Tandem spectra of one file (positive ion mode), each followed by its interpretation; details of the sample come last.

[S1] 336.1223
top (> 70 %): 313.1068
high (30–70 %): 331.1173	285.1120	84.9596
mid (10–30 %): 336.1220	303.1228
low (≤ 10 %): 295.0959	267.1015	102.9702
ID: Probably not a sample metabolite as such: calcium adduct ion, CaC14H22N3O4+. Confidence 0.66. It comes off at 2.8 min.

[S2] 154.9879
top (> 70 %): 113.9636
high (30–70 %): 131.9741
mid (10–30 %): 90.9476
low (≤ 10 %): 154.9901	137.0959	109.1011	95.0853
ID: Reads as inorganic or metal-containing ion. Confidence 0.80. It comes off at 3.7 min.

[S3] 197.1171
top (> 70 %): 137.0232
high (30–70 %): 197.1170 [C11H17O3+ (precursor)]	179.1065 [C11H15O2+]
mid (10–30 %): 161.0959 [C11H13O+]	153.0547 [C8H9O3+]	135.1167 [C10H15+]	133.1011 [C10H13+]	107.0854 [C8H11+]
low (≤ 10 %): 151.1119 [C10H15O+]	137.0955 [C9H13O+]	105.0700 [C8H9+]	93.0698 [C7H9+]
ID: [M+H]+ of C11H16O3, probably Loliolide, CC1(C)CC(O)CC2(C)OC(=O)C=C12. Class: Benzofurans. Confidence 0.81. It comes off at 3.0 min.
Possible structures for C11H16O3 [M+H]+ (probability): Loliolide, CC1(C)CC(O)CC2(C)OC(=O)C=C12 (0.81); other (0.19)

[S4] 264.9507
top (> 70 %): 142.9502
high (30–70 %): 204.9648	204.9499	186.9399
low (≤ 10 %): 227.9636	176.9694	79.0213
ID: Reads as inorganic or metal-containing ion. Confidence 0.80. It comes off at 0.8 min.

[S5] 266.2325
top (> 70 %): 173.1534 [C10H21O2+ from *C(C)COC(C)COCCCC]	115.1115 [C7H15O+ from *C(C)COCCCC]
high (30–70 %): 249.2053 [C13H29O4+]	117.0910 [C6H13O2+ from *CC(C)OCC(C)O]
low (≤ 10 %): 224.9784	176.9679	154.9890	112.0543	105.0336	97.1013 [C7H13+]
ID: [M+NH4]+ of C13H28O4, probably Tri(propylene glycol) butyl ether, CCCCOCC(C)OCC(C)OCC(C)O. Class: Organooxygen compounds. Confidence 0.70. It comes off at 5.3 min.
Possible structures for C13H28O4 [M+NH4]+ (probability): Tri(propylene glycol) butyl ether, CCCCOCC(C)OCC(C)OCC(C)O (0.70); 3-[3-(3-butoxypropoxy)propoxy]propan-1-ol, CCCCOCCCOCCCOCCCO (0.08); other (0.22)

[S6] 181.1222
top (> 70 %): 181.1220 [C11H17O2+ (precursor)]
mid (10–30 %): 163.1114 [C11H15O+]	135.1165 [C10H15+]
low (≤ 10 %): 163.0390	153.1271 [C10H17O+]	145.1007 [C11H13+]	140.0680	139.0753 [C8H11O2+]	129.9785	125.0593 [C7H9O2+]	123.0803 [C8H11O+]	121.1010 [C9H13+]	119.0854 [C9H11+]	116.0018	111.9682	107.0854 [C8H11+]	98.9945	97.9915	95.0854 [C7H11+]	93.0698 [C7H9+]	84.9598	81.0698 [C6H9+]
ID: [M+H]+ of C11H16O2, probably Dihydroactinidiolide, CC1(C)CCCC2(C)OC(=O)C=C12. Class: Benzofurans. Confidence 0.79. It comes off at 5.1 min.
Possible structures for C11H16O2 [M+H]+ (probability): Dihydroactinidiolide, CC1(C)CCCC2(C)OC(=O)C=C12 (0.79); other (0.21)

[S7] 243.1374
top (> 70 %): 183.1169 [C14H15+]
high (30–70 %): 243.1379 [C16H19O2+ (precursor)]	211.1117 [C15H15O+]
mid (10–30 %): 179.0741	168.0933 [C13H12+•]	155.0855 [C12H11+]	98.0599
low (≤ 10 %): 239.7369	230.2053	227.9589	226.8244	188.0795	170.0685	132.0346	130.0078	81.0695 [C6H9+]
ID: Best ion formula, uncertain: C16H19O2+. Another ion of the same compound would help confirm this. Confidence 0.61. It comes off at 3.9 min.

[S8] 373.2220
top (> 70 %): 135.1167 [C10H15+]
high (30–70 %): 211.1691 [C13H23O2+]	193.1586 [C13H21O+]	175.1480 [C13H19+]	119.0855 [C9H11+]	109.1012 [C8H13+]
mid (10–30 %): 137.0961 [C9H13O+]	133.1011 [C10H13+]	107.0854 [C8H11+]	95.0856 [C7H11+]
low (≤ 10 %): 165.1634	151.1481 [C11H19+]	151.1116 [C10H15O+]	149.1325 [C11H17+]	123.1168	123.0804 [C8H11O+]	121.1011 [C9H13+]	109.0650 [C7H9O+]	85.0284 [C4H5O2+]	83.0491	81.0700 [C6H9+]
ID: C19H33O7+; most likely C19H32O7 as [M+H]+. No structure assigned. Class: Fatty Acyls. Confidence 0.98. It comes off at 3.8 min.
Possible structures for C19H32O7 [M+H]+ (probability): CC1=CC(=O)CC(C)(C)C1CCC(C)OC1OC(CO)C(O)C(O)C1O (0.12); other (0.88)

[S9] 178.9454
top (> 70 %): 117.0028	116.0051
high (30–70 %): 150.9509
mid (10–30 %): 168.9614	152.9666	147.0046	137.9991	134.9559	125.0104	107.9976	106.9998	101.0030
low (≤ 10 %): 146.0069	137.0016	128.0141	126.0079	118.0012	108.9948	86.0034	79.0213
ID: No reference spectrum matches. Formula: undetermined. Losses from the precursor: CO to 150.9509, CO2 to 134.9559. It comes off at 0.8 min.

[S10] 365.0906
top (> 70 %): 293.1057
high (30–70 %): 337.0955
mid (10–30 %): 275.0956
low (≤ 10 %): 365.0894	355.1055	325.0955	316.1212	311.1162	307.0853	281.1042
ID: Reads as metal adduct ion. Confidence 0.72. It comes off at 4.5 min.

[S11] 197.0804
top (> 70 %): 197.0805 [C10H13O4+ (precursor)]
mid (10–30 %): 155.0701 [C8H11O3+]	109.0646 [C7H9O+]
low (≤ 10 %): 179.1064	169.0861 [C9H13O3+]	161.1314	151.1113	141.0908 [C8H13O2+]	137.0596 [C8H9O2+]	133.1013	132.9757	131.9738	127.0757 [C7H11O2+]	123.0803 [C8H11O+]	121.1011	114.9636	113.9636	111.9589	109.1011 [C8H13+]	95.0853 [C7H11+]	95.0487 [C6H7O+]	81.0698 [C6H9+]
ID: [M+H]+ of C10H12O4; a weak lead is Cantharidin, CC12C(=O)OC(=O)C1(C)C1CCC2O1 or something close to it. Confidence 0.56. It comes off at 5.4 min.
Possible structures for C10H12O4 [M+H]+ (probability): Cantharidin, CC12C(=O)OC(=O)C1(C)C1CCC2O1 (0.34); other (0.66)

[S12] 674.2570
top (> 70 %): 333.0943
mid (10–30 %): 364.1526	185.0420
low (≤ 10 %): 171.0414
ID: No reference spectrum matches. Tentative formulas, best first: C35H41NNaO11+ 0.46. It comes off at 3.3 min.

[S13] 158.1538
top (> 70 %): 158.1538 [C9H20NO+ (precursor)]
high (30–70 %): 102.0912 [C5H12NO+]
mid (10–30 %): 125.0024
low (≤ 10 %): 106.9919	97.0075
ID: C9H20NO+; most likely C9H19NO as [M+H]+. No structure assigned. Confidence 0.82. It comes off at 5.0 min.

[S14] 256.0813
top (> 70 %): 137.0232 [C7H5O3+]	120.0654 [C4H10NO3+]
mid (10–30 %): 102.0549 [C4H8NO2+]
low (≤ 10 %): 256.0814 [C11H14NO6+ (precursor)]	250.9374	238.0708 [C11H12NO5+]	232.9279	196.0605
ID: [M+H]+ of C11H13NO6; a weak lead is methyl 2-[(2,3-dihydroxybenzoyl)amino]-3-hydroxypropanoate, COC(=O)C(CO)NC(=O)c1cccc(O)c1O or something close to it. Class: Benzene and substituted derivatives. Confidence 0.68. It comes off at 2.3 min.
Possible structures for C11H13NO6 [M+H]+ (probability): methyl 2-[(2,3-dihydroxybenzoyl)amino]-3-hydroxypropanoate, COC(=O)C(CO)NC(=O)c1cccc(O)c1O (0.30); methyl 3-[(2,3-dihydroxybenzoyl)amino]-2-hydroxypropanoate, COC(=O)C(O)CNC(=O)c1cccc(O)c1O (0.05); methyl 2-[(2,6-dihydroxybenzoyl)amino]-3-hydroxypropanoate, COC(=O)C(CO)NC(=O)c1c(O)cccc1O (0.04); other (0.61)

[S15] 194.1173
top (> 70 %): 194.1174 [C11H16NO2+ (precursor)]
high (30–70 %): 135.0439 [C8H7O2+]
mid (10–30 %): 166.0861 [C9H12NO2+]
low (≤ 10 %): 170.9733	152.9503	142.9782	141.9705	136.0757 [C8H10NO+]	135.1166	111.9683	108.9611	108.0444 [C6H6NO+]	107.9594	107.0489 [C7H7O+]	87.0441 [C4H7O2+]
ID: C11H16NO2+; most likely C11H15NO2 as [M+H]+. No structure assigned. Confidence 0.78. It comes off at 3.5 min.
Possible structures (probability): isoproterenol, CC(C)NCC(O)c1ccc(O)c(O)c1 as [M+H-H2O]+ (0.05); 2-phenyl-2-(propylamino)acetic acid, CCCNC(C(=O)O)c1ccccc1 as [M+H]+ (0.05); 2-phenyl-2-(propan-2-ylamino)acetic acid, CC(C)NC(C(=O)O)c1ccccc1 as [M+H]+ (0.03); other (0.87)

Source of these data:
Acquired on: Q Exactive
Preparation in this study: NIH natural product mixture, reversed-phase LC-MS/MS on Q Exactive in data-dependent mode, positive mode, with post-column infusion of salt solution or water; triplicate injections.
Material: NIH natural product standard mixture
Treatment: post-column water (control)
Title: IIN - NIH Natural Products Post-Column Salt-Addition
